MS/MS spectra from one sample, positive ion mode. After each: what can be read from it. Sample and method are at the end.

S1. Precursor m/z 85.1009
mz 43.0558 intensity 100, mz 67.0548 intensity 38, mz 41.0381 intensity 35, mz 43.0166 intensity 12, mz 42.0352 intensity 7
The ion is C6H13+. This scan alone may not settle the call. Some main peaks are unassigned, so the spectrum may be mixed. Retention 12.5 min.

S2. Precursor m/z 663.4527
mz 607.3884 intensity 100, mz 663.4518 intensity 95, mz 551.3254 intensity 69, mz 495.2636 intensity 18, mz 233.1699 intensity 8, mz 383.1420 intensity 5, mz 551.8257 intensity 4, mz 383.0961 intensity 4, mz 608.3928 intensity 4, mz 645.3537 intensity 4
Likely Tris(2,4-di-tert-butylphenyl)phosphate, CC(C)(C)c1ccc(OP(=O)(Oc2ccc(C(C)(C)C)cc2C(C)(C)C)Oc2ccc(C(C)(C)C)cc2C(C)(C)C)c(C(C)(C)C)c1 (C42H63O4P, [M+H]+). Likely class: Organic phosphoric acids and derivatives. Retention 12.5 min.
Candidates for C42H63O4P [M+H]+, with the chance of each: Tris(2,4-di-tert-butylphenyl)phosphate, CC(C)(C)c1ccc(OP(=O)(Oc2ccc(C(C)(C)C)cc2C(C)(C)C)Oc2ccc(C(C)(C)C)cc2C(C)(C)C)c(C(C)(C)C)c1 76%; none of these 24%
Fragment ions: 383.1420 C22H24O4P+; 495.2636 C30H40O4P+; 551.3254 C34H48O4P+; 607.3884 C38H56O4P+ (loss of C4H8); 663.4518 precursor

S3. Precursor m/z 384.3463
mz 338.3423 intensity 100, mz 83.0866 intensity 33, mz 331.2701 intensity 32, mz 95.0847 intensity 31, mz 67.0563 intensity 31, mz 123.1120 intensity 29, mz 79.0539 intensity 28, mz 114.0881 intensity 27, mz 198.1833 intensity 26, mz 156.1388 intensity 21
The ion is C23H46NO3+. Retention 12.4 min.

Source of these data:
Source: Homo sapiens
MS platform: 6545 Q-TOF LC/MS
Sample metadata: blank or medium control
Study: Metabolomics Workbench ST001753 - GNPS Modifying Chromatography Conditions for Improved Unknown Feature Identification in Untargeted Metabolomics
Keywords: GNPS
MassIVE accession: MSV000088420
